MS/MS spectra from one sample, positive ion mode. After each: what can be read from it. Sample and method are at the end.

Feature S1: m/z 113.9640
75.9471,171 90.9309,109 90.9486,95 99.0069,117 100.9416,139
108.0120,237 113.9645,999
Reads as iron adduct ion (FeC2H4NO+). This scan alone may not settle the call. Retention 6.6 min.

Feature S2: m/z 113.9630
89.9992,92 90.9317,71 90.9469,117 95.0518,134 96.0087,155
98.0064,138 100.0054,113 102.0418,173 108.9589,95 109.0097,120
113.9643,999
Reads as iron adduct ion (FeC2H4NO+). This scan alone may not settle the call. Retention 6.7 min.

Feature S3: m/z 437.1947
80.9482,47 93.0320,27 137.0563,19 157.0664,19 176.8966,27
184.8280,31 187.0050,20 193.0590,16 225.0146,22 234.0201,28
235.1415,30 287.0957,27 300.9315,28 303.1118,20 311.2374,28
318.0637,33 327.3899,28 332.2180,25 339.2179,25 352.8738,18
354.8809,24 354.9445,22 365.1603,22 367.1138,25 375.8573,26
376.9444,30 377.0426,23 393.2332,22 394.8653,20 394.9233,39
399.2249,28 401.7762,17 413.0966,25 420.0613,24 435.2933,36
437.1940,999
Tentative composition C24H30NaO6+. This scan alone may not settle the call. Retention 6.7 min.

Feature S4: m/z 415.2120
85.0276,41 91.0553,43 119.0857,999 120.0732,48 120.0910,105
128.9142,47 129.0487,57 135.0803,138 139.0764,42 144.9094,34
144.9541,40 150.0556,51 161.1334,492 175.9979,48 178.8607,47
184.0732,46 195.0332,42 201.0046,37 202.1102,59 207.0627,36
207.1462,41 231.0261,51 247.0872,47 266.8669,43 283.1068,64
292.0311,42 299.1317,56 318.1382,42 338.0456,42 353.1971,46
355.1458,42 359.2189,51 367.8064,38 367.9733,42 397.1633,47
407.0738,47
C24H31O6+; most likely C24H30O6 as [M+H]+. No structure assigned. Retention 6.8 min.
Peak assignments: 85.0276: C4H5O2+; 119.0857: C9H11+; 135.0803: C9H11O+; 161.1334: C12H17+

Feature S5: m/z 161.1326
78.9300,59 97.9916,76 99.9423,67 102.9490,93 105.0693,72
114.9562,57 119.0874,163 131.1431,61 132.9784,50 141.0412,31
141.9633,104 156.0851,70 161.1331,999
The ion is C12H17+. This scan alone may not settle the call. Retention 6.8 min.

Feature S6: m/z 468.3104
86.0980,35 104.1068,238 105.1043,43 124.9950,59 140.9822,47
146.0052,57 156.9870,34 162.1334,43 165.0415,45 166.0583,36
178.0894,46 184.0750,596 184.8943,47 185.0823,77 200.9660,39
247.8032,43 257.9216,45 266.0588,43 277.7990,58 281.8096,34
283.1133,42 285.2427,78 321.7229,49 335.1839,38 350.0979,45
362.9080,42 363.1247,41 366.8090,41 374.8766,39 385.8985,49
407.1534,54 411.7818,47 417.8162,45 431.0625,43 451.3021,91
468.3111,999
Tentative composition C22H47NO7P+. Class: Glycerophospholipids. Retention 7.0 min.
Peak assignments: 104.1068: C5H14NO+; 184.0750: C12H10NO+; 285.2427: C17H33O3+; 468.3111: precursor

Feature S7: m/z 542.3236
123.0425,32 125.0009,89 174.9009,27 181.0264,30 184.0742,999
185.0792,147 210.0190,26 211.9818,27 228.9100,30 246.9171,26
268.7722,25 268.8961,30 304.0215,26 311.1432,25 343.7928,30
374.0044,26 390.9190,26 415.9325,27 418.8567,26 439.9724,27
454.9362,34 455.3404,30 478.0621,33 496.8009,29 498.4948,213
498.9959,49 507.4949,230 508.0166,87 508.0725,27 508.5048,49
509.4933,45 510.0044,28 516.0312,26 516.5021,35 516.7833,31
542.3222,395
A weak lead: LPC 20:5, C28H48NO7P, [M+H]+. Retention 7.0 min.
Peak assignments: 184.0742: C5H15NO4P+; 542.3222: precursor

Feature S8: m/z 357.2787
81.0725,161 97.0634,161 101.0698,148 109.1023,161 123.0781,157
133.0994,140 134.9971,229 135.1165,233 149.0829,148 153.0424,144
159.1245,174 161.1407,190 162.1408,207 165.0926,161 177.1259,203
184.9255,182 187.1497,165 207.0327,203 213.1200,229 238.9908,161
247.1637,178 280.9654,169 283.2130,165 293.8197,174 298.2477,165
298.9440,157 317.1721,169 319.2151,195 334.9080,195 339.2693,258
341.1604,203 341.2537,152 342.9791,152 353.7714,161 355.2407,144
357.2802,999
Tentative composition C24H37O2+. Some main peaks are unassigned, so the spectrum may be mixed. Retention 7.0 min.

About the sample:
Organism or sample type: Homo sapiens
Acquired on: maXis 4G
Preparation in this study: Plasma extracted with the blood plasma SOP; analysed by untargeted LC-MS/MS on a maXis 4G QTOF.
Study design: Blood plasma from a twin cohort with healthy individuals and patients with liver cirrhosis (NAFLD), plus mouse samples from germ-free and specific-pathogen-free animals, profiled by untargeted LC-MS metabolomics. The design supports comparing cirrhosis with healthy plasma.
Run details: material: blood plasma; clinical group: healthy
Dataset: Nobel twin study blood plasma
MassIVE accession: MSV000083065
